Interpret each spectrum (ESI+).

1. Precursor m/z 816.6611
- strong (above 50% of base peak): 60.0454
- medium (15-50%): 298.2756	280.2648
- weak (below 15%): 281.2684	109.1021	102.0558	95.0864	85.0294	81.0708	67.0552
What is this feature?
Fragments with one fitting formula: 109.1021 C8H13+, 102.0558 C4H8NO2+, 95.0864 C7H11+, 85.0294 C4H5O2+, 81.0708 C6H9+, 67.0552 C5H7+, 60.0454 C2H6NO+. Elutes at 8.0 min.

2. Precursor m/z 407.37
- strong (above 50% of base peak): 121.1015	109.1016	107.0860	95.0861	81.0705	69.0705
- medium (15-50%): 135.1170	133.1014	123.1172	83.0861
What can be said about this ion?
Fragments with one fitting formula: 109.1016 C8H13+, 107.0860 C8H11+, 95.0861 C7H11+, 83.0861 C6H11+, 81.0705 C6H9+, 69.0705 C5H9+. Elutes at 8.0 min.

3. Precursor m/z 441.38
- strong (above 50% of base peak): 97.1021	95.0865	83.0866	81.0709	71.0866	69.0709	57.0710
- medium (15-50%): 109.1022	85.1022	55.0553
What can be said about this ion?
Fragments with one fitting formula: 109.1022 C8H13+, 97.1021 C7H13+, 95.0865 C7H11+, 85.1022 C6H13+, 83.0866 C6H11+, 81.0709 C6H9+, 71.0866 C5H11+, 69.0709 C5H9+. Elutes at 8.0 min.

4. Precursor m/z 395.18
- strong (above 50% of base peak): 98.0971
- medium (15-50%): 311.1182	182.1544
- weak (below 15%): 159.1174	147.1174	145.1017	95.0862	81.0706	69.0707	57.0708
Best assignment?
Fragments with one fitting formula: 98.0971 C6H12N+, 95.0862 C7H11+, 81.0706 C6H9+, 69.0707 C5H9+, 57.0708 C4H9+. Elutes at 8.0 min.

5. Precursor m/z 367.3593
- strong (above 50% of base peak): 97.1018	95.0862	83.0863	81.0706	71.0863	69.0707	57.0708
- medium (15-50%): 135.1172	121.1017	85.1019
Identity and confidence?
Fragments with one fitting formula: 97.1018 C7H13+, 95.0862 C7H11+, 85.1019 C6H13+, 83.0863 C6H11+, 81.0706 C6H9+, 71.0863 C5H11+, 69.0707 C5H9+, 57.0708 C4H9+. Elutes at 7.9 min.

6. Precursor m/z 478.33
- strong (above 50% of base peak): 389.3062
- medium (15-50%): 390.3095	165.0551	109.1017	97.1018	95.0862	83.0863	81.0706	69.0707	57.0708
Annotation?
Fragments with one fitting formula: 109.1017 C8H13+, 97.1018 C7H13+, 95.0862 C7H11+, 83.0863 C6H11+, 81.0706 C6H9+, 69.0707 C5H9+, 57.0708 C4H9+. Elutes at 7.9 min.

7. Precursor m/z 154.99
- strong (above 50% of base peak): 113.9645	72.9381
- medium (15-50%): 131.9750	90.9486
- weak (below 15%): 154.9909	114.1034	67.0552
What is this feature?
Likely inorganic or metal-containing ion. Elutes at 8.0 min.

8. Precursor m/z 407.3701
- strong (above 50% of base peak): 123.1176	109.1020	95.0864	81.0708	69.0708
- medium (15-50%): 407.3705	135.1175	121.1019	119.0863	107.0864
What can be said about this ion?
Fragments with one fitting formula: 119.0863 C9H11+, 109.1020 C8H13+, 107.0864 C8H11+, 95.0864 C7H11+, 81.0708 C6H9+, 69.0708 C5H9+. Elutes at 7.9 min.

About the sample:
Organism or sample type: Euphorbiaceae
Mass spectrometer: Q-Exactive Plus
Preparation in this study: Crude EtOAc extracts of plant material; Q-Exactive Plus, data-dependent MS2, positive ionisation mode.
Extract: ethyl acetate
Setting: New Caledonia
Method: Q-Exactive Plus, ddMS2, positive mode
Material: plant crude extract
Title: New Caledonian Euphorbiaceae part1
MassIVE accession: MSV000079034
